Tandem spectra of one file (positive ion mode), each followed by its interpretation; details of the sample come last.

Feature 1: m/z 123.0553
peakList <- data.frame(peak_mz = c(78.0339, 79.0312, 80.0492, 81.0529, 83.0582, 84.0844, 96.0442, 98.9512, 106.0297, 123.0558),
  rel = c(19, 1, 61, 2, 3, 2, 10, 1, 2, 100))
[M+H]+ of C6H6N2O, probably Nicotinamide, NC(=O)c1cccnc1. (p = 0.89). Eluted at 321 s.
Candidates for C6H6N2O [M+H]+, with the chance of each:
Nicotinamide, NC(=O)c1cccnc1 (0.89)
not listed (0.11)
Assigned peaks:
123.0558 precursor
96.0442 C5H6NO+ loss of HCN
80.0492 C5H6N+ loss of HNCO
78.0339 C5H4N+ loss of CH3NO

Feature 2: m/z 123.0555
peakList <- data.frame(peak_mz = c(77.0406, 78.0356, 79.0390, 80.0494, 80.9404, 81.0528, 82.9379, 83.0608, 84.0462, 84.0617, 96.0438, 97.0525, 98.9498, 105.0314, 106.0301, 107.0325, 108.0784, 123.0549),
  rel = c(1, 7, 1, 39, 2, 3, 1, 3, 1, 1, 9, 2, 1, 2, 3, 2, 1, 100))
[M+H]+ of C6H6N2O, probably Nicotinamide, NC(=O)c1cccnc1. Likely class: Pyridines and derivatives. This scan alone may not settle the call. (p = 0.83). Eluted at 325 s.
Candidates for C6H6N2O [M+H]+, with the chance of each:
Nicotinamide, NC(=O)c1cccnc1 (0.83)
Isonicotinamide, NC(=O)c1ccncc1 (0.05)
not listed (0.12)
Assigned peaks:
123.0549 precursor
106.0301 C6H4NO+ loss of NH3
96.0438 C5H6NO+ loss of HCN
80.0494 C5H6N+ loss of HNCO

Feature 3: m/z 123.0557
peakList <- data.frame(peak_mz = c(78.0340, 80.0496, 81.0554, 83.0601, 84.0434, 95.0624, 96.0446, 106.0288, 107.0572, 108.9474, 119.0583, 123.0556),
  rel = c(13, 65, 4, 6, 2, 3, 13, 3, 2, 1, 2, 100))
[M+H]+ of C6H6N2O, probably Nicotinamide, NC(=O)c1cccnc1. (p = 0.89). Eluted at 324 s.
Candidates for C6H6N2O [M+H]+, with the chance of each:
Nicotinamide, NC(=O)c1cccnc1 (0.89)
not listed (0.11)
Assigned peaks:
123.0556 precursor
106.0288 C6H4NO+ loss of NH3
96.0446 C5H6NO+ loss of HCN
80.0496 C5H6N+ loss of HNCO
78.0340 C5H4N+ loss of CH3NO

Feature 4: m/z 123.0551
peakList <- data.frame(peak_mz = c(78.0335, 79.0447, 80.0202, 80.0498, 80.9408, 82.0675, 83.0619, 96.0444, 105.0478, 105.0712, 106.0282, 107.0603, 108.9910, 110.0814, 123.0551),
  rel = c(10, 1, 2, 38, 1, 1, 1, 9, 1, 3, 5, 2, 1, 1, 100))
[M+H]+ of C6H6N2O, probably Nicotinamide, NC(=O)c1cccnc1. (p = 0.88). Eluted at 333 s.
Candidates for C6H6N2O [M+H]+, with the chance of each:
Nicotinamide, NC(=O)c1cccnc1 (0.88)
not listed (0.12)
Assigned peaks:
123.0551 precursor
106.0282 C6H4NO+ loss of NH3
96.0444 C5H6NO+ loss of HCN
80.0498 C5H6N+ loss of HNCO
78.0335 C5H4N+ loss of CH3NO

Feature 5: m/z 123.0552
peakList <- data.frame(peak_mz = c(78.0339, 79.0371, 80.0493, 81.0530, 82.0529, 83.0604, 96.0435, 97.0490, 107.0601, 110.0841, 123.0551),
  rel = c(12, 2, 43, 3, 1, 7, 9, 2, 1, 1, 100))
[M+H]+ of C6H6N2O, probably Nicotinamide, NC(=O)c1cccnc1. (p = 0.89). Eluted at 328 s.
Candidates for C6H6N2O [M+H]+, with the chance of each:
Nicotinamide, NC(=O)c1cccnc1 (0.89)
not listed (0.11)
Assigned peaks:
123.0551 precursor
96.0435 C5H6NO+ loss of HCN
80.0493 C5H6N+ loss of HNCO
78.0339 C5H4N+ loss of CH3NO

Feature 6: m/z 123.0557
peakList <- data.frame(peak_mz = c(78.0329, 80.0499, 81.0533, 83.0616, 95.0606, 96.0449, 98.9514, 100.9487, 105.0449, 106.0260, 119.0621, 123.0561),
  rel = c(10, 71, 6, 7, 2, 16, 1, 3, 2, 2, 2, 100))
[M+H]+ of C6H6N2O, probably Nicotinamide, NC(=O)c1cccnc1. Likely class: Pyridines and derivatives. (p = 0.89). Eluted at 324 s.
Candidates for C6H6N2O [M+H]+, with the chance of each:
Nicotinamide, NC(=O)c1cccnc1 (0.89)
not listed (0.11)
Assigned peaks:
123.0561 precursor
96.0449 C5H6NO+ loss of HCN
80.0499 C5H6N+ loss of HNCO
78.0329 C5H4N+ loss of CH3NO

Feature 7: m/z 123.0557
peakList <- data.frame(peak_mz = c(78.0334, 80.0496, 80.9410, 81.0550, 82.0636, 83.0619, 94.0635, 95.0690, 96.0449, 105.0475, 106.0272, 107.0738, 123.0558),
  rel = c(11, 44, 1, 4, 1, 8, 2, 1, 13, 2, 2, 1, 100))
[M+H]+ of C6H6N2O, probably Nicotinamide, NC(=O)c1cccnc1. Likely class: Pyridines and derivatives. (p = 0.88). Eluted at 330 s.
Candidates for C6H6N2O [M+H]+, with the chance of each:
Nicotinamide, NC(=O)c1cccnc1 (0.88)
Isonicotinamide, NC(=O)c1ccncc1 (0.06)
not listed (0.06)
Assigned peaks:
123.0558 precursor
96.0449 C5H6NO+ loss of HCN
80.0496 C5H6N+ loss of HNCO
78.0334 C5H4N+ loss of CH3NO

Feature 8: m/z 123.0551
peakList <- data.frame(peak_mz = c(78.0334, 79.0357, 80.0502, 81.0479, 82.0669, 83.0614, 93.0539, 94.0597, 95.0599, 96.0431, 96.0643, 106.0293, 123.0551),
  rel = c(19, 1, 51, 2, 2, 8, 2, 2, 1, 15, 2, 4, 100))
[M+H]+ of C6H6N2O, probably Nicotinamide, NC(=O)c1cccnc1. (p = 0.88). Eluted at 327 s.
Candidates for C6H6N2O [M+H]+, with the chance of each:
Nicotinamide, NC(=O)c1cccnc1 (0.88)
not listed (0.12)
Assigned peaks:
123.0551 precursor
106.0293 C6H4NO+ loss of NH3
96.0431 C5H6NO+ loss of HCN
80.0502 C5H6N+ loss of HNCO
78.0334 C5H4N+ loss of CH3NO

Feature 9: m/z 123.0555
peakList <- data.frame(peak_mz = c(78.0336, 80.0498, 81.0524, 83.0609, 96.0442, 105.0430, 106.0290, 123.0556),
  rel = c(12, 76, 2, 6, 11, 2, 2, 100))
[M+H]+ of C6H6N2O, probably Nicotinamide, NC(=O)c1cccnc1. (p = 0.90). Eluted at 323 s.
Candidates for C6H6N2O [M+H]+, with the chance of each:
Nicotinamide, NC(=O)c1cccnc1 (0.90)
not listed (0.10)
Assigned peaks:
123.0556 precursor
96.0442 C5H6NO+ loss of HCN
80.0498 C5H6N+ loss of HNCO
78.0336 C5H4N+ loss of CH3NO

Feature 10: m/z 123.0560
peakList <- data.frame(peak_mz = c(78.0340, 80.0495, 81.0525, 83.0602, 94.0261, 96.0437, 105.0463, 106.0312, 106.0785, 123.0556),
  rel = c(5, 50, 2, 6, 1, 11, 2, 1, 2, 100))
[M+H]+ of C6H6N2O, probably Nicotinamide, NC(=O)c1cccnc1. (p = 0.89). Eluted at 322 s.
Candidates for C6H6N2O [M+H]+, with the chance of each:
Nicotinamide, NC(=O)c1cccnc1 (0.89)
not listed (0.11)
Assigned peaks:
123.0556 precursor
96.0437 C5H6NO+ loss of HCN
80.0495 C5H6N+ loss of HNCO
78.0340 C5H4N+ loss of CH3NO

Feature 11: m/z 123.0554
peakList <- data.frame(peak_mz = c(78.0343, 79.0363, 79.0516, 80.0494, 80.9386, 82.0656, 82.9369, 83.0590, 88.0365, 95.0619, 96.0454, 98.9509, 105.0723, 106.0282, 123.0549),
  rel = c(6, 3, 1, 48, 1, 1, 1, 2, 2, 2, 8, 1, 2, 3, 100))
[M+H]+ of C6H6N2O, probably Nicotinamide, NC(=O)c1cccnc1. (p = 0.88). Eluted at 330 s.
Candidates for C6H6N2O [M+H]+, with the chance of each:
Nicotinamide, NC(=O)c1cccnc1 (0.88)
not listed (0.12)
Assigned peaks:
123.0549 precursor
106.0282 C6H4NO+ loss of NH3
96.0454 C5H6NO+ loss of HCN
80.0494 C5H6N+ loss of HNCO
78.0343 C5H4N+ loss of CH3NO

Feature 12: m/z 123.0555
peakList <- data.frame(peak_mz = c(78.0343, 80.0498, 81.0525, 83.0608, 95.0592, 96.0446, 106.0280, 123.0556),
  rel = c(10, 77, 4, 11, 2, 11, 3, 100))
[M+H]+ of C6H6N2O, probably Nicotinamide, NC(=O)c1cccnc1. Likely class: Pyridines and derivatives. (p = 0.89). Eluted at 335 s.
Candidates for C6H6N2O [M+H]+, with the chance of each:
Nicotinamide, NC(=O)c1cccnc1 (0.89)
not listed (0.11)
Assigned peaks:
123.0556 precursor
106.0280 C6H4NO+ loss of NH3
96.0446 C5H6NO+ loss of HCN
80.0498 C5H6N+ loss of HNCO
78.0343 C5H4N+ loss of CH3NO

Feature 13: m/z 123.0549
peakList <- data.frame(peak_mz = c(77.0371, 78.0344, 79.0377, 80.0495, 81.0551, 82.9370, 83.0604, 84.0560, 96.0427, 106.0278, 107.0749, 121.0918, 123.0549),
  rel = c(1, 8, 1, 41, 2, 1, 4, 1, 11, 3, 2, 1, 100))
[M+H]+ of C6H6N2O, probably Nicotinamide, NC(=O)c1cccnc1. (p = 0.89). Eluted at 328 s.
Candidates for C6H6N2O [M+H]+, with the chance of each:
Nicotinamide, NC(=O)c1cccnc1 (0.89)
not listed (0.11)
Assigned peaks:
123.0549 precursor
106.0278 C6H4NO+ loss of NH3
80.0495 C5H6N+ loss of HNCO
78.0344 C5H4N+ loss of CH3NO

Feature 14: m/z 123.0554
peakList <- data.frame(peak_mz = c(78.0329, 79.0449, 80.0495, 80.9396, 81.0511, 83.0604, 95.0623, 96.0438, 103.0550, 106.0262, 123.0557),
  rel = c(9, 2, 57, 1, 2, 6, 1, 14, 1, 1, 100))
[M+H]+ of C6H6N2O, probably Nicotinamide, NC(=O)c1cccnc1. Likely class: Pyridines and derivatives. (p = 0.89). Eluted at 326 s.
Candidates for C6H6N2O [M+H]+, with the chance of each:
Nicotinamide, NC(=O)c1cccnc1 (0.89)
not listed (0.11)
Assigned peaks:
123.0557 precursor
96.0438 C5H6NO+ loss of HCN
80.0495 C5H6N+ loss of HNCO
78.0329 C5H4N+ loss of CH3NO

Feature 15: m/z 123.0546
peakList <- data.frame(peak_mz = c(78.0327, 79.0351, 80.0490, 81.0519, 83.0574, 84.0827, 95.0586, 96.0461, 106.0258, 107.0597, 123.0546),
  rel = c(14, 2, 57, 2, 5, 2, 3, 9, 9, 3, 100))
[M+H]+ of C6H6N2O, probably Nicotinamide, NC(=O)c1cccnc1. (p = 0.89). Eluted at 331 s.
Candidates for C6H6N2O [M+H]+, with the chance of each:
Nicotinamide, NC(=O)c1cccnc1 (0.89)
not listed (0.11)
Assigned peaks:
123.0546 precursor
96.0461 C5H6NO+ loss of HCN
80.0490 C5H6N+ loss of HNCO
78.0327 C5H4N+ loss of CH3NO

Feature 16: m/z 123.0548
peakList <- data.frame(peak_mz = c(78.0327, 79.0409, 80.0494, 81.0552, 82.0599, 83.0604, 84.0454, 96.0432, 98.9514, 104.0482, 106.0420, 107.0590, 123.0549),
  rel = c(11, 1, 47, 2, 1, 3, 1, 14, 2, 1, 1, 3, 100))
[M+H]+ of C6H6N2O, probably Nicotinamide, NC(=O)c1cccnc1. (p = 0.77). Eluted at 329 s.
Candidates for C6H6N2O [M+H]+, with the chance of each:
Nicotinamide, NC(=O)c1cccnc1 (0.77)
not listed (0.23)
Assigned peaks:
123.0549 precursor
96.0432 C5H6NO+ loss of HCN
80.0494 C5H6N+ loss of HNCO
78.0327 C5H4N+ loss of CH3NO

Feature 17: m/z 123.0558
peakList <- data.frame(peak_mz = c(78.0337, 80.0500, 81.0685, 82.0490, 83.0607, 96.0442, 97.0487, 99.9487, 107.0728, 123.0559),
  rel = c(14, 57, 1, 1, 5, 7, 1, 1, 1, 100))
[M+H]+ of C6H6N2O, probably Nicotinamide, NC(=O)c1cccnc1. Likely class: Pyridines and derivatives. (p = 0.89). Eluted at 322 s.
Candidates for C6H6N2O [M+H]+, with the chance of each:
Nicotinamide, NC(=O)c1cccnc1 (0.89)
not listed (0.11)
Assigned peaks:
123.0559 precursor
96.0442 C5H6NO+ loss of HCN
80.0500 C5H6N+ loss of HNCO
78.0337 C5H4N+ loss of CH3NO

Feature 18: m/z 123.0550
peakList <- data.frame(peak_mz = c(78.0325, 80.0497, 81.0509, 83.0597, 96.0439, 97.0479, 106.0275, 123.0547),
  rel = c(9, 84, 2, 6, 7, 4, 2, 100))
[M+H]+ of C6H6N2O, probably Nicotinamide, NC(=O)c1cccnc1. (p = 0.89). Eluted at 333 s.
Candidates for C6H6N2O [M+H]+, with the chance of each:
Nicotinamide, NC(=O)c1cccnc1 (0.89)
not listed (0.11)
Assigned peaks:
123.0547 precursor
96.0439 C5H6NO+ loss of HCN
80.0497 C5H6N+ loss of HNCO
78.0325 C5H4N+ loss of CH3NO

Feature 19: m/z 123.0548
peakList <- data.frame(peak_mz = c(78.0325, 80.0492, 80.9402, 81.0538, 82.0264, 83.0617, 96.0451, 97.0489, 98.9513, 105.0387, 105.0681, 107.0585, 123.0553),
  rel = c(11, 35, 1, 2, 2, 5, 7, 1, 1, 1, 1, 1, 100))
[M+H]+ of C6H6N2O, probably Nicotinamide, NC(=O)c1cccnc1. (p = 0.77). Eluted at 332 s.
Candidates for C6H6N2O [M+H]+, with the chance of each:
Nicotinamide, NC(=O)c1cccnc1 (0.77)
not listed (0.23)
Assigned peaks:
123.0553 precursor
96.0451 C5H6NO+ loss of HCN
80.0492 C5H6N+ loss of HNCO
78.0325 C5H4N+ loss of CH3NO

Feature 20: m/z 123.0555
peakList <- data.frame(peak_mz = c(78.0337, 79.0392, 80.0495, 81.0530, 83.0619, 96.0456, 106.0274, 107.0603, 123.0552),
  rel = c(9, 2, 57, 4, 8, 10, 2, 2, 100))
[M+H]+ of C6H6N2O, probably Nicotinamide, NC(=O)c1cccnc1. Likely class: Pyridines and derivatives. (p = 0.89). Eluted at 334 s.
Candidates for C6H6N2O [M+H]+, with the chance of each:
Nicotinamide, NC(=O)c1cccnc1 (0.89)
not listed (0.11)
Assigned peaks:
123.0552 precursor
96.0456 C5H6NO+ loss of HCN
80.0495 C5H6N+ loss of HNCO
78.0337 C5H4N+ loss of CH3NO

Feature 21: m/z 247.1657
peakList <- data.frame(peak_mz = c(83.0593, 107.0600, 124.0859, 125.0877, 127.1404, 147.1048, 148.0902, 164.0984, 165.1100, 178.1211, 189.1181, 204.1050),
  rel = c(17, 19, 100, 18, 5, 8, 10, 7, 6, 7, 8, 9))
Ion formula probably C12H19N6+. (p = 0.74). Eluted at 329 s.
Assigned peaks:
124.0859 C6H10N3+
107.0600 C6H7N2+
83.0593 C4H7N2+

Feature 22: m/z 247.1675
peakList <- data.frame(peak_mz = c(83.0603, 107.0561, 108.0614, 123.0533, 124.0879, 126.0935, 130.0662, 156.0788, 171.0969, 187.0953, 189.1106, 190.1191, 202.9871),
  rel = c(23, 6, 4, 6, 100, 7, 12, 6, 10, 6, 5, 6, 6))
The ion is C12H19N6+. This scan alone may not settle the call. (p = 0.97). Eluted at 330 s.
Assigned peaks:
130.0662 C9H8N+
124.0879 C6H10N3+
83.0603 C4H7N2+

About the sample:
Organism: Mus musculus
Acquired on: maXis
Health: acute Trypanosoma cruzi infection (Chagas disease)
Material: heart tissue
Project: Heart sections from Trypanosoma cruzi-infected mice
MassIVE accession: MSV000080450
